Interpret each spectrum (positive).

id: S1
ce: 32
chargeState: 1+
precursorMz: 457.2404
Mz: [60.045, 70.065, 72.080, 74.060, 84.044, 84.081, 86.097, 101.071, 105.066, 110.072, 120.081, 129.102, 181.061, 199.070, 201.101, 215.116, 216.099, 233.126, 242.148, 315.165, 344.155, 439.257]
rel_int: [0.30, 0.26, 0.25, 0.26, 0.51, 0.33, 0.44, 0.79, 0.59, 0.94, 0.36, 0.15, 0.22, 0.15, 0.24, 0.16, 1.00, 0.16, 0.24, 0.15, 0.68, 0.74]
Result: Ion formula probably C19H33N6O7+. The call may need more than this one scan. Confidence 0.71. tR 7.3 min.
Candidates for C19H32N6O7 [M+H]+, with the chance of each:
- CC(C)CC(NC(=O)C(CC(N)=O)NC(=O)C(N)CC(N)=O)C(=O)N1CCCC1C(=O)O (in silico) 0.07
- CCC(C)C(NC(=O)C(CC(N)=O)NC(=O)C(N)CC(N)=O)C(=O)N1CCCC1C(=O)O (in silico) 0.03
- none of these 0.90
Assigned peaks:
- 315.165 = C13H23N4O5+
- 242.148 = C9H18N6O2+•
- 216.099 = C8H14N3O4+
- 201.101 = C10H11N5+•
- 199.070 = C6H9N5O3+•
- 181.061 = C8H9N2O3+
- 129.102 = C6H13N2O+
- 120.081 = C8H10N+
- 110.072 = C5H8N3+
- 105.066 = C3H9N2O2+
- 101.071 = C4H9N2O+
- 86.097 = C5H12N+
- 84.081 = C5H10N+
- 84.044 = C4H6NO+
- 74.060 = C3H8NO+
- 72.080 = C4H10N+
- 70.065 = C4H8N+
- 60.045 = C2H6NO+

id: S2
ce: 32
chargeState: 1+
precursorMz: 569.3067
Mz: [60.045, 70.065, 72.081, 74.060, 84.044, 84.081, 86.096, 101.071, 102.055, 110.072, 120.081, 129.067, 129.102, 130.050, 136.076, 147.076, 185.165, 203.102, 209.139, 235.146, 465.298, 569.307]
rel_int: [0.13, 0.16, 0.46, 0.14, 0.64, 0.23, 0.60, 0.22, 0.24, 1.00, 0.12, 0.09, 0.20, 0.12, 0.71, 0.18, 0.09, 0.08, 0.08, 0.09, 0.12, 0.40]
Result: Low-mass fragments fit 147.076 C5H11N2O3+, 136.076 C8H10NO+, 130.050 C5H8NO3+, 129.102 C6H13N2O+, 120.081 C8H10N+, 110.072 C5H8N3+, 102.055 C4H8NO2+, 101.071 C4H9N2O+, 86.096 C5H12N+, 84.081 C5H10N+, 84.044 C4H6NO+, 74.060 C3H8NO+, 72.081 C4H10N+, 70.065 C4H8N+, 60.045 C2H6NO+. Commonly read as 136.076 (tyrosine immonium), 110.072 (histidine immonium), 86.096 (leucine or isoleucine immonium), though other structures fit. The spectrum may be mixed. tR 7.2 min.

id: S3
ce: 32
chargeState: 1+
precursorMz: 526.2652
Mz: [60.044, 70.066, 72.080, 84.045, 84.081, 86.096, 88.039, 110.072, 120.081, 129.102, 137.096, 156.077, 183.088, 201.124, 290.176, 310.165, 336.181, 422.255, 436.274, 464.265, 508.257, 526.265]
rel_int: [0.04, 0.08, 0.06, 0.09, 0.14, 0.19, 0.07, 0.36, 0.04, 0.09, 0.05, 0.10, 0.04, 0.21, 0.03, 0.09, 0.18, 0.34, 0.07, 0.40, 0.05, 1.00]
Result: Low-mass fragments fit 156.077 C6H10N3O2+, 129.102 C6H13N2O+, 120.081 C8H10N+, 110.072 C5H8N3+, 88.039 C3H6NO2+, 86.096 C5H12N+, 84.081 C5H10N+, 84.045 C4H6NO+, 72.080 C4H10N+, 70.066 C4H8N+, 60.044 C2H6NO+. Commonly read as 110.072 (histidine immonium), 86.096 (leucine or isoleucine immonium), 84.081 (lysine or pipecolate immonium), though other structures fit. Candidate ion formulas, none certain: C27H36N5O6+ (93% of fragment height). tR 7.0 min.

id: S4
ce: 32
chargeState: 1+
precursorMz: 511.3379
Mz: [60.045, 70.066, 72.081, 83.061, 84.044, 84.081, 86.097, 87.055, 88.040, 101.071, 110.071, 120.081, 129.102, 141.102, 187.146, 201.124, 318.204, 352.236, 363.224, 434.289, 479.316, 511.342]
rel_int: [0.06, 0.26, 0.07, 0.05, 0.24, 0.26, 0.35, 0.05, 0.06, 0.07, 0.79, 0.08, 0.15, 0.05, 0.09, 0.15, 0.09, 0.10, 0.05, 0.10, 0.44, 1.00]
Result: Low-mass fragments fit 141.102 C7H13N2O+, 120.081 C8H10N+, 110.071 C5H8N3+, 101.071 C4H9N2O+, 88.040 C3H6NO2+, 86.097 C5H12N+, 84.081 C5H10N+, 84.044 C4H6NO+, 83.061 C4H7N2+, 72.081 C4H10N+, 70.066 C4H8N+, 60.045 C2H6NO+. Commonly read as 110.071 (histidine immonium), 86.097 (leucine or isoleucine immonium), 84.081 (lysine or pipecolate immonium), though other structures fit. tR 7.2 min.

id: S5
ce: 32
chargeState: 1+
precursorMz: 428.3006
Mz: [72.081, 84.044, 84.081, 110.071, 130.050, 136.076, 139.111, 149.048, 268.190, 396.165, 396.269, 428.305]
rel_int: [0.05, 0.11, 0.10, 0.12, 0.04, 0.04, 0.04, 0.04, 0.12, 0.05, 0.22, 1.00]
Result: Low-mass fragments fit 130.050 C5H8NO3+, 110.071 C5H8N3+, 84.081 C5H10N+, 72.081 C4H10N+. Commonly read as 110.071 (histidine immonium), 84.081 (lysine or pipecolate immonium), though other structures fit. tR 7.4 min.

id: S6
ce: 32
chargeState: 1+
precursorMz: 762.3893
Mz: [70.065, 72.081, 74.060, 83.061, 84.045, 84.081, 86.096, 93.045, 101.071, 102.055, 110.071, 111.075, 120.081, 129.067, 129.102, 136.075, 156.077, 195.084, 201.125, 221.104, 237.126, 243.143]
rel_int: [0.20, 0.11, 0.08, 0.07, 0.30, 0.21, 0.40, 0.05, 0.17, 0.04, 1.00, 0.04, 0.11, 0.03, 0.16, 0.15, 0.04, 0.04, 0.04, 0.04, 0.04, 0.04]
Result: Low-mass fragments fit 129.102 C6H13N2O+, 120.081 C8H10N+, 110.071 C5H8N3+, 101.071 C4H9N2O+, 86.096 C5H12N+, 84.081 C5H10N+, 84.045 C4H6NO+, 83.061 C4H7N2+, 74.060 C3H8NO+, 72.081 C4H10N+, 70.065 C4H8N+. Commonly read as 110.071 (histidine immonium), 86.096 (leucine or isoleucine immonium), 84.081 (lysine or pipecolate immonium), though other structures fit. The spectrum may be mixed. tR 7.4 min.

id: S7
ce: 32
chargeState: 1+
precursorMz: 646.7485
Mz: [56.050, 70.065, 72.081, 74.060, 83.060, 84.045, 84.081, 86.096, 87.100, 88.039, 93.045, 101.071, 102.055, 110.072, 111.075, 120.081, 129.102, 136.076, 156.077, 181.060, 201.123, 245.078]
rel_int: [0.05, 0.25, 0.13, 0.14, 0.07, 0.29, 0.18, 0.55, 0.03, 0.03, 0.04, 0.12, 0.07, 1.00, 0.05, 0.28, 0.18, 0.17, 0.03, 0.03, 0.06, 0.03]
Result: Low-mass fragments fit 136.076 C8H10NO+, 129.102 C6H13N2O+, 120.081 C8H10N+, 110.072 C5H8N3+, 102.055 C4H8NO2+, 101.071 C4H9N2O+, 86.096 C5H12N+, 84.081 C5H10N+, 84.045 C4H6NO+, 83.060 C4H7N2+, 74.060 C3H8NO+, 72.081 C4H10N+, 70.065 C4H8N+, 56.050 C3H6N+. Commonly read as 136.076 (tyrosine immonium), 120.081 (phenylalanine immonium), 110.072 (histidine immonium), though other structures fit. The spectrum may be mixed. tR 7.3 min.

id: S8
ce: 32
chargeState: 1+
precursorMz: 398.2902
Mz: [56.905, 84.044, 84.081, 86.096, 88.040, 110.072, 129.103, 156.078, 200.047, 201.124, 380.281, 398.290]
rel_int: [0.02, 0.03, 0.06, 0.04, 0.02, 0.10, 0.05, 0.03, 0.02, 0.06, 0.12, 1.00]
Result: Low-mass fragments fit 129.103 C6H13N2O+, 88.040 C3H6NO2+, 86.096 C5H12N+, 84.081 C5H10N+, 84.044 C4H6NO+. Commonly read as 86.096 (leucine or isoleucine immonium), 84.081 (lysine or pipecolate immonium), 84.044 (glutamate or glutamine fragment), though other structures fit. tR 7.4 min.

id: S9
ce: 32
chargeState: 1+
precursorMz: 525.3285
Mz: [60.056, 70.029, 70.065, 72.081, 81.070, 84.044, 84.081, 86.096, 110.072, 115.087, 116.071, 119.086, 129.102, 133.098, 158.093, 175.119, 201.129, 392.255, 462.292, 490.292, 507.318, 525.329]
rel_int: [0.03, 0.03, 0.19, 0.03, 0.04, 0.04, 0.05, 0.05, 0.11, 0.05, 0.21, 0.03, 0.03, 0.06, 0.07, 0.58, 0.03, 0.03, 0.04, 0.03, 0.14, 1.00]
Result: Ion formula probably C26H45N4O7+. Confidence 0.79. tR 7.4 min.
Assigned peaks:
- 525.329 = C26H45N4O7+ precursor
- 507.318 = C26H43N4O6+ (loss of H2O)
- 490.292 = C26H40N3O6+ (loss of H2O + NH3)
- 392.255 = C21H34N3O4+
- 175.119 = C6H15N4O2+
- 158.093 = C6H12N3O2+
- 129.102 = C6H13N2O+
- 119.086 = C9H11+
- 116.071 = C5H10NO2+
- 115.087 = C5H11N2O+
- 110.072 = C5H8N3+
- 86.096 = C5H12N+
- 84.081 = C5H10N+
- 84.044 = C4H6NO+
- 81.070 = C6H9+
- 72.081 = C4H10N+
- 70.065 = C4H8N+
- 70.029 = C3H4NO+

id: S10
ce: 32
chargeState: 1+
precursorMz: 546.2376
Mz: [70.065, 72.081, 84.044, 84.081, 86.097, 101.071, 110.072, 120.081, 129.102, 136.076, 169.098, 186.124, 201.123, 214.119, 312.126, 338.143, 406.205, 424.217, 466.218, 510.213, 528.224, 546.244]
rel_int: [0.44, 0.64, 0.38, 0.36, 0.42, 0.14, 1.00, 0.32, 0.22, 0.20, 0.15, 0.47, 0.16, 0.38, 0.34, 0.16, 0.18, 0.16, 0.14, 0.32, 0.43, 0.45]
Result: Low-mass fragments fit 169.098 C8H13N2O2+, 136.076 C8H10NO+, 129.102 C6H13N2O+, 120.081 C8H10N+, 110.072 C5H8N3+, 101.071 C4H9N2O+, 86.097 C5H12N+, 84.081 C5H10N+, 84.044 C4H6NO+, 72.081 C4H10N+, 70.065 C4H8N+. Commonly read as 136.076 (tyrosine immonium), 120.081 (phenylalanine immonium), 110.072 (histidine immonium), though other structures fit. tR 6.9 min.

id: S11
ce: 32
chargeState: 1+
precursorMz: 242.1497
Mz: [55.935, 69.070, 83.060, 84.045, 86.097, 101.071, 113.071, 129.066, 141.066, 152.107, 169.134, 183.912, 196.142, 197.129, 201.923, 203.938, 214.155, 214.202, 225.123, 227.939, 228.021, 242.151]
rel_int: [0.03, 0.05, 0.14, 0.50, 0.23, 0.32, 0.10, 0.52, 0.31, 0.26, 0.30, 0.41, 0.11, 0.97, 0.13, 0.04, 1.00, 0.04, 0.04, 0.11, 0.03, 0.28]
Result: Ion formula probably C11H20N3O3+. Likely class: Carboxylic acids and derivatives. Possibly formed in the source. Confidence 0.82. The spectrum may be mixed. tR 7.2 min.
Assigned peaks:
- 242.151 = C11H20N3O3+ precursor
- 225.123 = C11H17N2O3+ (loss of NH3)
- 214.155 = C10H20N3O2+ (loss of CO)
- 197.129 = C10H17N2O2+ (loss of CH3NO)
- 169.134 = C9H17N2O+ (loss of C2H3NO2)
- 152.107 = C9H14NO+ (loss of C2H6N2O2)
- 141.066 = C6H9N2O2+
- 129.066 = C5H9N2O2+
- 113.071 = C5H9N2O+
- 101.071 = C4H9N2O+
- 86.097 = C5H12N+
- 84.045 = C4H6NO+
- 83.060 = C4H7N2+
- 69.070 = C5H9+

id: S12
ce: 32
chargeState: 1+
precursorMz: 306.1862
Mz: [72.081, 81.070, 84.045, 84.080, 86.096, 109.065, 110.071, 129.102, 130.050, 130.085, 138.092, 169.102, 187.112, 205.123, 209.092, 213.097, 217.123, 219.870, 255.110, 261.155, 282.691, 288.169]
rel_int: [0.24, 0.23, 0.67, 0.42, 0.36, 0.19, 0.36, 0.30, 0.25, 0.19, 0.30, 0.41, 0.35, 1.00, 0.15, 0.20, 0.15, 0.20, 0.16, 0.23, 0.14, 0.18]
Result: Low-mass fragments fit 169.102 C13H13+, 130.050 C5H8NO3+, 129.102 C6H13N2O+, 109.065 C7H9O+, 86.096 C5H12N+, 84.080 C5H10N+, 84.045 C4H6NO+, 81.070 C6H9+, 72.081 C4H10N+. Commonly read as 86.096 (leucine or isoleucine immonium), 84.080 (lysine or pipecolate immonium), 84.045 (glutamate or glutamine fragment), though other structures fit. tR 7.0 min.

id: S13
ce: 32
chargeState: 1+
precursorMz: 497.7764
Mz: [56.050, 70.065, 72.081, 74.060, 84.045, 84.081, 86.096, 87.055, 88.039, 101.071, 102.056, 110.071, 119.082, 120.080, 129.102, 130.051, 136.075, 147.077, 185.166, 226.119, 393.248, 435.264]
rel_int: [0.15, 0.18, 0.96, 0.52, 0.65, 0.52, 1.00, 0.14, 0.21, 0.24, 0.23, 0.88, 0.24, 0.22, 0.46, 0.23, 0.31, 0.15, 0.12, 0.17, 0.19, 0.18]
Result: Low-mass fragments fit 147.077 C5H11N2O3+, 130.051 C5H8NO3+, 129.102 C6H13N2O+, 120.080 C8H10N+, 119.082 C4H11N2O2+, 110.071 C5H8N3+, 102.056 C4H8NO2+, 101.071 C4H9N2O+, 88.039 C3H6NO2+, 87.055 C3H7N2O+, 86.096 C5H12N+, 84.081 C5H10N+, 84.045 C4H6NO+, 74.060 C3H8NO+, 72.081 C4H10N+, 70.065 C4H8N+, 56.050 C3H6N+. Commonly read as 120.080 (phenylalanine immonium), 110.071 (histidine immonium), 86.096 (leucine or isoleucine immonium), though other structures fit. The spectrum may be mixed. tR 7.1 min.

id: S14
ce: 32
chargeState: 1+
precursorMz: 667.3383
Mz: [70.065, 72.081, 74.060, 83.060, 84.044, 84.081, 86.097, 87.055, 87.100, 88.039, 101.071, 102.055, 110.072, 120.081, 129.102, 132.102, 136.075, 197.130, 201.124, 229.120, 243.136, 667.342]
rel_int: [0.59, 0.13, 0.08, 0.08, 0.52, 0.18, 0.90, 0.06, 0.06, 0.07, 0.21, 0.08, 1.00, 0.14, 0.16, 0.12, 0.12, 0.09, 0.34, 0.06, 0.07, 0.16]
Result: Low-mass fragments fit 132.102 C6H14NO2+, 129.102 C6H13N2O+, 120.081 C8H10N+, 110.072 C5H8N3+, 102.055 C4H8NO2+, 101.071 C4H9N2O+, 88.039 C3H6NO2+, 87.055 C3H7N2O+, 86.097 C5H12N+, 84.081 C5H10N+, 84.044 C4H6NO+, 83.060 C4H7N2+, 74.060 C3H8NO+, 72.081 C4H10N+, 70.065 C4H8N+. Commonly read as 110.072 (histidine immonium), 86.097 (leucine or isoleucine immonium), 84.081 (lysine or pipecolate immonium), though other structures fit. tR 7.2 min.

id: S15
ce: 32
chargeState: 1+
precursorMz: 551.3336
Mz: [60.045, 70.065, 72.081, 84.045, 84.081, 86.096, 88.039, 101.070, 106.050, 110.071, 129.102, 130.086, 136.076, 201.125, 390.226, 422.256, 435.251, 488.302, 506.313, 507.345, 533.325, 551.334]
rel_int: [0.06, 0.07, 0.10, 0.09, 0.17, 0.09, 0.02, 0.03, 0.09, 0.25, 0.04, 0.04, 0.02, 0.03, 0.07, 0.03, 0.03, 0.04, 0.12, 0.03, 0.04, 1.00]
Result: Neutral losses: CH3NO to 506.313. Low-mass fragments fit 136.076 C8H10NO+, 130.086 C6H12NO2+, 129.102 C6H13N2O+, 110.071 C5H8N3+, 106.050 C3H8NO3+, 88.039 C3H6NO2+, 86.096 C5H12N+, 84.081 C5H10N+, 84.045 C4H6NO+, 72.081 C4H10N+, 70.065 C4H8N+, 60.045 C2H6NO+. Commonly read as 110.071 (histidine immonium), 86.096 (leucine or isoleucine immonium), 84.081 (lysine or pipecolate immonium), though other structures fit. Candidate ion formulas, none certain: C30H43N6O4+ (93% of fragment height). The spectrum may be mixed. tR 7.0 min.

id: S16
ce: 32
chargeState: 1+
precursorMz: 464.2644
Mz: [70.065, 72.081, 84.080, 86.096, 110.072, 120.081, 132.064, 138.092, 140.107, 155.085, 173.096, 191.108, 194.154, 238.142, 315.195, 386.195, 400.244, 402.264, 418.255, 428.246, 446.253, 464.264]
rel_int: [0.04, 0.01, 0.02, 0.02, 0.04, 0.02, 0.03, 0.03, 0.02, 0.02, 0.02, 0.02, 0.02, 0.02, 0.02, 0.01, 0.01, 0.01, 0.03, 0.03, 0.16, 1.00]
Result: Ion formula probably C25H38NO7+. Confidence 0.61. tR 7.1 min.
Assigned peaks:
- 464.264 = C25H38NO7+ precursor
- 446.253 = C25H36NO6+ (loss of H2O)
- 402.264 = C24H36NO4+ (loss of CH2O3)
- 386.195 = C22H28NO5+ (loss of C3H10O2)
- 315.195 = C20H27O3+
- 194.154 = C12H20NO+
- 191.108 = C12H15O2+
- 173.096 = C12H13O+
- 155.085 = C12H11+
- 140.107 = C8H14NO+
- 138.092 = C8H12NO+
- 120.081 = C8H10N+
- 86.096 = C5H12N+
- 84.080 = C5H10N+
- 72.081 = C4H10N+
- 70.065 = C4H8N+

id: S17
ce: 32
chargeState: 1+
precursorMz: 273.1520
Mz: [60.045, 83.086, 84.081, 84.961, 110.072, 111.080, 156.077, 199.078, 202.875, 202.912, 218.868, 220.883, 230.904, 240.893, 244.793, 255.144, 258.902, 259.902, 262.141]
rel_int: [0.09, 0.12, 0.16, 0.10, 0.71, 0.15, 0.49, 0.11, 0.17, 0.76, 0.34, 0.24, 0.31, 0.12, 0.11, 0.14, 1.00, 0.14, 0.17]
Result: Low-mass fragments fit 111.080 C7H11O+, 84.081 C5H10N+, 83.086 C6H11+, 60.045 C2H6NO+. Commonly read as 84.081 (lysine or pipecolate immonium), though other structures fit. tR 7.0 min.

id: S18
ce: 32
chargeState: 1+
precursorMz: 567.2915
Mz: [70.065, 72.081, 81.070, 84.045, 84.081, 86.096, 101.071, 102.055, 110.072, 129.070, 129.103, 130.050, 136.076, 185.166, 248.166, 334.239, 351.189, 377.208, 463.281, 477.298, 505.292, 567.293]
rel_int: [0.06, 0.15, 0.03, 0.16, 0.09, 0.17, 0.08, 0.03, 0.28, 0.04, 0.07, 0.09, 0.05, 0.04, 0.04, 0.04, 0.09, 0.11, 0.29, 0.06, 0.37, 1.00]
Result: Low-mass fragments fit 136.076 C8H10NO+, 130.050 C5H8NO3+, 129.103 C6H13N2O+, 129.070 C10H9+, 110.072 C5H8N3+, 102.055 C4H8NO2+, 101.071 C4H9N2O+, 86.096 C5H12N+, 84.081 C5H10N+, 84.045 C4H6NO+, 81.070 C6H9+, 72.081 C4H10N+, 70.065 C4H8N+. Commonly read as 110.072 (histidine immonium), 86.096 (leucine or isoleucine immonium), 84.081 (lysine or pipecolate immonium), though other structures fit. Candidate ion formulas, none certain: C21H43N8O8S+ (97% of fragment height). tR 7.1 min.

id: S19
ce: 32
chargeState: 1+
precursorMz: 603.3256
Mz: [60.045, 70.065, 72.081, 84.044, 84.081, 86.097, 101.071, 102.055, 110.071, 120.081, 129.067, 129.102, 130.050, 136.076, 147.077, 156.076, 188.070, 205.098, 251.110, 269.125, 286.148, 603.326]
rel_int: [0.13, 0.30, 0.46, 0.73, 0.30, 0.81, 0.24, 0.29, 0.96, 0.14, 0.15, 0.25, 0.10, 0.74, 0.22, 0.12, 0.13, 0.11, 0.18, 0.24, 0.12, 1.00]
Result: Low-mass fragments fit 147.077 C5H11N2O3+, 136.076 C8H10NO+, 130.050 C5H8NO3+, 120.081 C8H10N+, 110.071 C5H8N3+, 102.055 C4H8NO2+, 101.071 C4H9N2O+, 86.097 C5H12N+, 84.081 C5H10N+, 84.044 C4H6NO+, 72.081 C4H10N+, 70.065 C4H8N+, 60.045 C2H6NO+. Commonly read as 136.076 (tyrosine immonium), 110.071 (histidine immonium), 86.097 (leucine or isoleucine immonium), though other structures fit. The spectrum may be mixed. tR 7.2 min.

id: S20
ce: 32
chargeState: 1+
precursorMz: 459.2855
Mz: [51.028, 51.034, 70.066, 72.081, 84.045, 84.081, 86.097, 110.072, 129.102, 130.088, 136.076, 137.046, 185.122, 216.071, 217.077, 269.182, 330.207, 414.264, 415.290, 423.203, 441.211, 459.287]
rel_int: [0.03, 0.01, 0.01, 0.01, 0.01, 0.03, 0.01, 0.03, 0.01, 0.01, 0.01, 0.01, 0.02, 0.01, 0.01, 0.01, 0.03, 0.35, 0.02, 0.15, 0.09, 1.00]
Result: Neutral losses: CH3NO to 414.264. Low-mass fragments fit 110.072 C5H8N3+, 84.081 C5H10N+. tR 7.3 min.

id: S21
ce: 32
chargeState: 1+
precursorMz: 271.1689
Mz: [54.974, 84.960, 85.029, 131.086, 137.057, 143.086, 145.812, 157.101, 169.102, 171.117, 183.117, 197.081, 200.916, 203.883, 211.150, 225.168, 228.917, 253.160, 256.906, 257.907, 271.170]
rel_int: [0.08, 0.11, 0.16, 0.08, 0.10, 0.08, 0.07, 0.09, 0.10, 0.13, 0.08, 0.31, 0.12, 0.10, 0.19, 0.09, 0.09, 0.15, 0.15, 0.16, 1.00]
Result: Ion formula probably C18H23O2+. tR 7.4 min.

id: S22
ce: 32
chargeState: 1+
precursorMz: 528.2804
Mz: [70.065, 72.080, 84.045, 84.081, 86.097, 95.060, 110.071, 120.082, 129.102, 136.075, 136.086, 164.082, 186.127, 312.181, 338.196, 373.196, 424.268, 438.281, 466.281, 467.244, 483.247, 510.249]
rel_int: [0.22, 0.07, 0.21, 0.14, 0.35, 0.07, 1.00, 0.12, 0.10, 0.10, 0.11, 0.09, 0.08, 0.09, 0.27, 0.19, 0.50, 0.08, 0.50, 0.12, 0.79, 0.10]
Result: Low-mass fragments fit 136.075 C8H10NO+, 129.102 C6H13N2O+, 110.071 C5H8N3+, 95.060 C5H7N2+, 86.097 C5H12N+, 84.081 C5H10N+, 84.045 C4H6NO+, 72.080 C4H10N+, 70.065 C4H8N+. Commonly read as 110.071 (histidine immonium), 86.097 (leucine or isoleucine immonium), 84.045 (glutamate or glutamine fragment), though other structures fit. The spectrum may be mixed. tR 7.2 min.

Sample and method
Sample origin: Homo sapiens
Acquired on: Thermo Q Exactive HF-X Orbitrap
Preparation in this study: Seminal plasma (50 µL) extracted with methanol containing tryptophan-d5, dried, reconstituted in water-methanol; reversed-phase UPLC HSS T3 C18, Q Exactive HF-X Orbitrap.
Material: seminal plasma
Birth outcome: Not-live birth
Clinical group: low semen quality
Sample: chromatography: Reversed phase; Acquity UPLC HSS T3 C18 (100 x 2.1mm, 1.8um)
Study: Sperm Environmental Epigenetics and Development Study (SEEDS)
